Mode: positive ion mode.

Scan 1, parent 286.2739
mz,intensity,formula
112.1248,3,
123.1220,3,
137.1316,3,
238.2567,11,
240.2345,3,
250.2565,5,
268.2637,100,C17H34NO+ loss of H2O
269.2662,9,
270.2635,3,
284.2413,3,
Annotation: The ion is C17H36NO2+. This scan alone may not settle the call. Confidence 0.95. Retention time: 321 s.

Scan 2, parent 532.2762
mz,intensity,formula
173.1336,100,
192.0841,39,C11H14NS+
225.0101,42,
233.1498,32,
239.1997,91,C15H27O2+
287.2013,36,
323.1223,32,
333.1412,31,
357.0819,33,
515.2513,37,C22H43O11S+ loss of NH3
Annotation: Ion formula probably C22H46NO11S+. This ion alone may not settle the call. Confidence 0.54. Retention time: 309 s.

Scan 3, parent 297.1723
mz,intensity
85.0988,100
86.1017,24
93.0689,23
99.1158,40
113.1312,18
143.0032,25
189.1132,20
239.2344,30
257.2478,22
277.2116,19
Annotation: Low-mass fragments fit 113.1312 C8H17+, 99.1158 C7H15+. Retention time: 308 s.

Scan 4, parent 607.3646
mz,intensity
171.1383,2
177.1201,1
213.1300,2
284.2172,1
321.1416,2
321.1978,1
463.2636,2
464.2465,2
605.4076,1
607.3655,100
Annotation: The ion is C28H56NaO12+. This ion alone may not settle the call. Retention time: 302 s.

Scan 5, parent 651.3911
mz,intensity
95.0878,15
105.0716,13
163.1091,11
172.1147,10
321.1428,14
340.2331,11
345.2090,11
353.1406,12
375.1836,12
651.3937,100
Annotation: Ion formula probably C30H60NaO13+. This ion alone may not settle the call. Retention time: 304 s.

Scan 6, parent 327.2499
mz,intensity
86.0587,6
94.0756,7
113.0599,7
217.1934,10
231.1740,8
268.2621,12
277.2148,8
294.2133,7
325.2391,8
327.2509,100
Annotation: Ion formula probably C19H35O4+. This scan alone may not settle the call. Retention time: 335 s.

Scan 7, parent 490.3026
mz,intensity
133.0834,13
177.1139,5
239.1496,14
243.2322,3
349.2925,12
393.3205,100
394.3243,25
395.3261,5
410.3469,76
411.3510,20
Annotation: Likely formula C21H44O9S ([M+NH4]+, ion C21H48NO9S+). Retention time: 342 s.

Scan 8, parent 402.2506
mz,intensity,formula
89.0589,7,C4H9O2+
155.1815,6,
164.1454,7,
247.2200,6,
305.2702,100,C17H37O4+ loss of H3NO3S
306.2686,20,
322.2973,14,
351.1498,9,
374.1682,7,
400.3027,7,
Annotation: Likely formula C17H36O7S ([M+NH4]+, ion C17H40NO7S+). Confidence 0.79. Retention time: 333 s.
Chance of each structure for C17H36O7S [M+NH4]+: 2-[2-(2-undecoxyethoxy)ethoxy]ethyl hydrogen sulfate, CCCCCCCCCCCOCCOCCOCCOS(=O)(=O)O (0.47) | other (0.53)

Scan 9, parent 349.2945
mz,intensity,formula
89.0592,22,
133.0874,20,
155.1808,6,
177.1123,8,
195.1231,46,C8H19O5+
196.1262,8,
199.1694,6,
199.2056,8,C13H27O+
243.2346,11,
349.2948,100,C19H41O5+ (precursor)
Annotation: Likely formula C19H40O5 ([M+H]+, ion C19H41O5+). This scan alone may not settle the call. Confidence 0.82. Retention time: 340 s.
Chance of each structure for C19H40O5 [M+H]+: 2-[2-[2-(2-undecoxyethoxy)ethoxy]ethoxy]ethanol, CCCCCCCCCCCOCCOCCOCCOCCO (0.31) | 2-[2-[2-[2-(3-methyldecoxy)ethoxy]ethoxy]ethoxy]ethanol, CCCCCCCC(C)CCOCCOCCOCCOCCO (0.06) | 2-[2-[2-[2-(2-methyldecoxy)ethoxy]ethoxy]ethoxy]ethanol, CCCCCCCCC(C)COCCOCCOCCOCCO (0.04) | 2-[2-[2-(2-undecan-5-yloxyethoxy)ethoxy]ethoxy]ethanol, CCCCCCC(CCCC)OCCOCCOCCOCCO (0.03) | other (0.56)

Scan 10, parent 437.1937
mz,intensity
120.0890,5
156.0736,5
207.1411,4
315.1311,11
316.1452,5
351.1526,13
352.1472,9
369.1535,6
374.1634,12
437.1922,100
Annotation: Ion formula probably C24H30NaO6+. This scan alone may not settle the call. Retention time: 314 s.

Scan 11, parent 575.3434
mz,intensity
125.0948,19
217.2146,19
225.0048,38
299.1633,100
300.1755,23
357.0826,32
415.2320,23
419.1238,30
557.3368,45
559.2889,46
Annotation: The ion is C29H51O11+. This scan alone may not settle the call. Retention time: 310 s.

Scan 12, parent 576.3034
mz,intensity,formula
143.1036,11,
187.1522,11,C11H23S+
215.1342,20,
217.1294,11,
225.0063,26,C6H9O7S+
299.1615,100,C19H23O3+
300.1660,18,
357.0864,12,
559.2791,20,C24H47O12S+ loss of NH3
576.3030,14,C24H50NO12S+ (precursor)
Annotation: Ion formula probably C24H50NO12S+. This ion alone may not settle the call. Confidence 0.87. Retention time: 312 s.

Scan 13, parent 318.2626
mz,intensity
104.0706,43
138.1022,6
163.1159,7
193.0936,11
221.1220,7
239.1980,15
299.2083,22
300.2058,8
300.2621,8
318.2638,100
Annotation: Low-mass fragments fit 104.0706 C4H10NO2+. Retention time: 304 s.

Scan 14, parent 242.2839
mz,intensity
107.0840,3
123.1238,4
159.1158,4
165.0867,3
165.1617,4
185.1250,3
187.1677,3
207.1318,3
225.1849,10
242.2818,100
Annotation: Ion formula probably C16H36N+. Retention time: 312 s.

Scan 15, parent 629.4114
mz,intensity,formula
149.1287,5,
156.0759,5,
171.1384,100,C10H19O2+
172.1422,11,
173.1378,5,
177.1121,16,C8H17O4+
221.1172,5,C13H17O3+
221.1421,5,
280.2644,5,
629.4085,10,C30H61O13+ (precursor)
Annotation: Likely formula C30H60O13 ([M+H]+, ion C30H61O13+). This scan alone may not settle the call. Confidence 0.70. Retention time: 303 s.
Chance of each structure for C30H60O13 [M+H]+: CCCCC(CC)C(=O)OCCOCCOCCOCCOCCOCCOCCOCCOCCOCCOCCO (0.06) | CCCCCCCC(=O)OCCOCCOCCOCCOCCOCCOCCOCCOCCOCCOCCO (0.05) | other (0.89)

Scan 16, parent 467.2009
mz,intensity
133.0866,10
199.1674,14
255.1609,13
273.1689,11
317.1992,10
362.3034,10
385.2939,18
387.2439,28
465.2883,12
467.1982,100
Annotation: Neutral losses: SO3 to 387.2439. Retention time: 341 s.

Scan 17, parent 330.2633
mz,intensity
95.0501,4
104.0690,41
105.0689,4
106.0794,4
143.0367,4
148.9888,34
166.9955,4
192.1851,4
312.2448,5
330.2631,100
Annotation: Ion formula probably C18H36NO4+. Retention time: 307 s.

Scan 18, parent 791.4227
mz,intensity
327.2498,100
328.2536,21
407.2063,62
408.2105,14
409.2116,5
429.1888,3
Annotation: Ion formula probably C34H72NaO14S2+. Confidence 0.66. Retention time: 335 s.

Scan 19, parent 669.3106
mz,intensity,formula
330.3008,5,
393.3155,5,
489.3391,75,
490.3398,19,
543.3479,8,C27H52NaO9+
571.3456,90,C28H52NaO10+ loss of H2O4S
572.3491,19,
589.3519,18,C28H54NaO11+ loss of SO3
590.3404,8,
669.3154,100,C28H54NaO14S+ (precursor)
Annotation: Ion formula probably C28H54NaO14S+. Confidence 0.51. Retention time: 318 s.

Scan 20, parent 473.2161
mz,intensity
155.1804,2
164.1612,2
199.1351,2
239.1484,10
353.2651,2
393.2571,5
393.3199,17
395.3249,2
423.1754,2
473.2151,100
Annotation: Neutral losses: SO3 to 393.2571. Low-mass fragments fit 155.1804 C11H23+. Retention time: 339 s.

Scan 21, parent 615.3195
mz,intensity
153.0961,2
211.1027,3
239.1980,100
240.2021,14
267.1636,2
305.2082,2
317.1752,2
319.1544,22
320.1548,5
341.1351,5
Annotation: Ion formula probably C26H56NaO10S2+. Confidence 0.79. Retention time: 309 s.
Chance of each structure for C13H28O5S [2M+Na]+: 13-hydroxytridecyl hydrogen sulfate, O=S(=O)(O)OCCCCCCCCCCCCCO (0.08) | CCCCCCCCCCOCCCOS(=O)(=O)O (in silico) (0.03) | other (0.89)

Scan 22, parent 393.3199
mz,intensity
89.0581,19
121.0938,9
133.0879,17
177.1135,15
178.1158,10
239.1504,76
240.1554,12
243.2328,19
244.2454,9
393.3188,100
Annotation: Ion formula probably C21H45O6+. Retention time: 343 s.

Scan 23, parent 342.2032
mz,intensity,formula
85.0997,11,C6H13+
99.1210,9,
105.0341,15,C7H5O+
107.0694,100,C4H11O3+
149.0585,10,C9H9O2+
163.0739,36,C10H11O2+
187.0270,11,
240.2322,68,
254.2107,11,
261.2442,17,
Annotation: Ion formula probably C21H28NO3+. This scan alone may not settle the call. Confidence 0.81. Retention time: 326 s.

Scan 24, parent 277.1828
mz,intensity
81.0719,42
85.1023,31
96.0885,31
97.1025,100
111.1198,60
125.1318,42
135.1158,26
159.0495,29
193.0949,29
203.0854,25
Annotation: Ion formula probably C14H29O3S+. Retention time: 319 s.

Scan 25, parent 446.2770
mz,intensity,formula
89.0572,4,
151.0663,2,
177.1081,5,
195.1275,8,
269.2321,2,
305.2742,10,
349.2937,100,C19H41O5+ loss of H3NO3S
350.2959,15,
366.3202,24,
367.3318,4,
Annotation: Tentatively CCCCCCCCCCCOCCOCCOCCOCCOS(=O)(=O)O or a related isomer (C19H40O8S, [M+NH4]+). Confidence 0.60. Retention time: 338 s.
Chance of each structure for C19H40O8S [M+NH4]+: CCCCCCCCCCCOCCOCCOCCOCCOS(=O)(=O)O (0.60) | other (0.40)

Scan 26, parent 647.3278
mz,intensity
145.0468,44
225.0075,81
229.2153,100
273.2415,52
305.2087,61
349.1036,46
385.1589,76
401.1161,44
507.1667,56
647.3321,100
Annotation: Unassigned. Retention time: 320 s.

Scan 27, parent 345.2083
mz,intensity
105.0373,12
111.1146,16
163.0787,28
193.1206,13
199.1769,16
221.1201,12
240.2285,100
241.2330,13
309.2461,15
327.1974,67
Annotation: Ion formula probably C21H29O4+. This scan alone may not settle the call. Much of the strong signal is not assigned to this ion. Retention time: 312 s.

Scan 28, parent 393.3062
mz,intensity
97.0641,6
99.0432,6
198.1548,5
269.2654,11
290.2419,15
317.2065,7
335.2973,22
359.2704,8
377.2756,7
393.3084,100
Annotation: Ion formula probably C21H42N2NaO3+. This scan alone may not settle the call. Retention time: 316 s.

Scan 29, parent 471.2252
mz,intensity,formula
89.0600,9,C4H9O2+
143.0341,18,C6H7O4+
145.0477,19,
151.0969,29,C6H15O4+
225.0060,100,C6H9O7S+
226.0110,17,
291.2529,24,C16H35O4+
292.2553,7,
313.0596,19,C10H17O9S+
331.0710,29,C10H19O10S+
Annotation: Likely formula C20H38O10S ([M+H]+, ion C20H39O10S+). Confidence 0.81. Retention time: 305 s.
Chance of each structure for C20H38O10S [M+H]+: CCCCCCCCCCOCCOCCOCCOC(=O)CC(C(=O)O)S(=O)(=O)O (in silico) (0.09) | CCCCCCCCCCOCCOCCOCCOC(=O)C(CC(=O)O)S(=O)(=O)O (in silico) (0.06) | other (0.85)

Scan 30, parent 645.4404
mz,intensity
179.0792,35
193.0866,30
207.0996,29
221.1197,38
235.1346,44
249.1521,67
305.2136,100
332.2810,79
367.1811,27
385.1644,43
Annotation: The ion is C32H69O8S2+. This scan alone may not settle the call. Retention time: 324 s.

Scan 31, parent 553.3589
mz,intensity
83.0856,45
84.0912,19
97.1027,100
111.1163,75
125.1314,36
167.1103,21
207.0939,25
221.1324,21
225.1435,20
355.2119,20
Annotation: Low-mass fragments fit 125.1314 C9H17+, 111.1163 C8H15+, 83.0856 C6H11+. Retention time: 313 s.

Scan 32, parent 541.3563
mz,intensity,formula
105.0697,10,C8H9+
119.0861,8,C9H11+
133.0849,17,C6H13O3+
139.1116,9,C9H15O+
171.1377,100,C10H19O2+
172.1423,27,
177.1103,11,C8H17O4+
193.1582,8,C13H21O+
221.1366,9,C10H21O5+
227.1732,7,
Annotation: Likely formula C26H52O11 ([M+H]+, ion C26H53O11+). This scan alone may not settle the call. Confidence 0.92. Retention time: 302 s.
Chance of each structure for C26H52O11 [M+H]+: CCCCCCCC(=O)OCCOCCOCCOCCOCCOCCOCCOCCOCCO (0.46) | CCCCC(CC)C(=O)OCCOCCOCCOCCOCCOCCOCCOCCOCCO (0.13) | other (0.41)

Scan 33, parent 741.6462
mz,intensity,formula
268.2631,100,C17H34NO+
269.2667,18,
371.3259,29,C21H43N2O3+
372.3278,10,
741.6440,22,C42H85N4O6+ (precursor)
Annotation: Ion formula probably C42H85N4O6+. Confidence 0.81. Retention time: 316 s.
Chance of each structure for C21H42N2O3 [2M+H]+: Myristamidopropyl betaine, CCCCCCCCCCCCCC(=O)NCCC[N+](C)(C)CC(=O)[O-] (0.30) | other (0.70)

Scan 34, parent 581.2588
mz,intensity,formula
301.1712,4,
401.2875,100,
402.2978,10,
403.2920,4,
455.2987,6,C23H44NaO7+
483.2943,98,C24H44NaO8+ loss of H2O4S
484.2953,19,
501.3020,10,C24H46NaO9+ loss of SO3
502.3000,4,
581.2575,87,C24H46NaO12S+ (precursor)
Annotation: Ion formula probably C24H46NaO12S+. Confidence 0.74. Retention time: 310 s.

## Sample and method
Sample origin: Homo sapiens
Mass spectrometer: maXis
Study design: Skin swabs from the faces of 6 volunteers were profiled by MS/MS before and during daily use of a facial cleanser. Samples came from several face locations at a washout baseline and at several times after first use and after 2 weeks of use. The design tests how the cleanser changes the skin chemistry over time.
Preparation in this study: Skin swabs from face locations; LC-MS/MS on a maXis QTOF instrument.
Sample metadata: treatment: Colgate facial cleanser; time: day 1, 4 hours after first use; material: facial skin swab
Title: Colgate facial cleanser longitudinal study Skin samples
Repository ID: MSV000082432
